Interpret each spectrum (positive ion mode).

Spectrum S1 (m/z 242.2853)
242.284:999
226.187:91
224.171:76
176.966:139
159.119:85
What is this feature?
Tentative composition C16H36N+. A better scan would help confirm this. RT = 5.9 min

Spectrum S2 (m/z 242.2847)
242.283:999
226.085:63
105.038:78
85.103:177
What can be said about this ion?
Ion formula C16H36N+; adduct and structure open. RT = 5.0 min

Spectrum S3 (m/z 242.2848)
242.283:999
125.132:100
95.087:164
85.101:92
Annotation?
Ion formula C16H36N+; adduct and structure open. Class: Organonitrogen compounds. RT = 5.8 min.
Peak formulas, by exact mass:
85.101 C6H13+
125.132 C9H17+
242.283 C16H36N+ (precursor)

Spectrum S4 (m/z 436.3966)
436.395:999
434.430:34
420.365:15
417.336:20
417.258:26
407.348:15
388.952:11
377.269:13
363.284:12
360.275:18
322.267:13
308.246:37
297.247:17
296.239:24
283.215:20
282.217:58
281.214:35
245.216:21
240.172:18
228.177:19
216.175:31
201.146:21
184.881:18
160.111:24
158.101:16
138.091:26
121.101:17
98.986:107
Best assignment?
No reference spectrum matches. No confident formula. RT = 6.1 min

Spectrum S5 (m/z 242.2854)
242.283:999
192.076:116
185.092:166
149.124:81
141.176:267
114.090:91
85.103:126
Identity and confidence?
Ion formula C16H36N+; adduct and structure open. A better scan would help confirm this. RT = 6.1 min

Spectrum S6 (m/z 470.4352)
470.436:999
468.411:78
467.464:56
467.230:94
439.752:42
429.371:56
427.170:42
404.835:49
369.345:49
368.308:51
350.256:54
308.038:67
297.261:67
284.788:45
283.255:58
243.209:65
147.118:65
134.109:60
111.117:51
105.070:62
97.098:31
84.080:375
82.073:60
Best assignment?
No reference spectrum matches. Candidate ion formulas, none certain: C32H56NO+ (35% of fragment height). RT = 6.3 min

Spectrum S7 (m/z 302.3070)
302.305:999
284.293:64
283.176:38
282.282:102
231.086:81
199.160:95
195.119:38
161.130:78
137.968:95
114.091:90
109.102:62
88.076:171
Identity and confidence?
Tentative composition C18H40NO2+. A better scan would help confirm this. RT = 4.8 min

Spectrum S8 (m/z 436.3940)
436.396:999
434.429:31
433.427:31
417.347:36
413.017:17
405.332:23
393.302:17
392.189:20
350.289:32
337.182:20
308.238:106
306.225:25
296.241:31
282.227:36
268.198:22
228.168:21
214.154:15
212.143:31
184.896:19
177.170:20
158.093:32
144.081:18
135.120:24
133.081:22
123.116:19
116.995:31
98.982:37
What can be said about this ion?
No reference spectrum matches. No confident formula. RT = 5.8 min

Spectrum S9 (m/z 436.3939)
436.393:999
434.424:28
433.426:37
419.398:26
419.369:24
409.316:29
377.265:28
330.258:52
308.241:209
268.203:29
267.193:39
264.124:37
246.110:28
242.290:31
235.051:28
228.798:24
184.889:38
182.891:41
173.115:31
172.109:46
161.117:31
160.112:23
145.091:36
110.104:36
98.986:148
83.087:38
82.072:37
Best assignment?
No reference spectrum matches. No confident formula. Precursor loses NH3 to 419.369. RT = 6.2 min

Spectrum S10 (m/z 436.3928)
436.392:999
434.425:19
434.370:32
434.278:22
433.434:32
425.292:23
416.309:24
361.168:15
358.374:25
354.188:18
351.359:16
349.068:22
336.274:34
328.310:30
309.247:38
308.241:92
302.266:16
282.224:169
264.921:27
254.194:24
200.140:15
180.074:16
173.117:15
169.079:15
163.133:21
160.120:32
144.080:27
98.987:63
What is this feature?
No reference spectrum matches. No confident formula. RT = 6.3 min

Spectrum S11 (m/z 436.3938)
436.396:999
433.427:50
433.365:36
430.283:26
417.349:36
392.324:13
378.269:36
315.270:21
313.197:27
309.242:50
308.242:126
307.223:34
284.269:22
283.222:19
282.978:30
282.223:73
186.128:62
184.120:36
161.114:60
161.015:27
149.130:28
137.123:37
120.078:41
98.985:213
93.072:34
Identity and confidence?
Tentative composition C31H50N+. This ion alone may not settle the call. RT = 6.2 min

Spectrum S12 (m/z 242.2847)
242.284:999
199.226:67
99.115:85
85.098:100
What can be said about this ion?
Ion formula C16H36N+; adduct and structure open. A better scan would help confirm this. RT = 6.0 min

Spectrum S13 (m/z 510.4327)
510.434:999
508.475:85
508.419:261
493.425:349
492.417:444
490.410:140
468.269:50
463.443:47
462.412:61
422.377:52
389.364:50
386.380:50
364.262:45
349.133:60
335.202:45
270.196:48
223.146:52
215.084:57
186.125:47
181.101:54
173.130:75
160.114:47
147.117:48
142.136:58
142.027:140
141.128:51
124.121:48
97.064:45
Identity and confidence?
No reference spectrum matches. No confident formula. RT = 6.2 min

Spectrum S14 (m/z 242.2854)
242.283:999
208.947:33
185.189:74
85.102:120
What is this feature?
Tentative composition C16H36N+. RT = 5.6 min.
Peak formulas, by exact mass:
85.102 C6H13+
242.283 C16H36N+ (precursor)

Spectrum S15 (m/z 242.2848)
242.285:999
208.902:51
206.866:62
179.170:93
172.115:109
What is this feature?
Tentative composition C16H36N+. RT = 5.1 min

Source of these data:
Acquired on: maXis
Study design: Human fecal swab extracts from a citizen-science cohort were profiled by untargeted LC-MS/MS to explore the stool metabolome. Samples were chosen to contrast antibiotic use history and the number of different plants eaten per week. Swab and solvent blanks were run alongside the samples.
Run details: run type: blank
Data set: AMG 500 09202016
Accession: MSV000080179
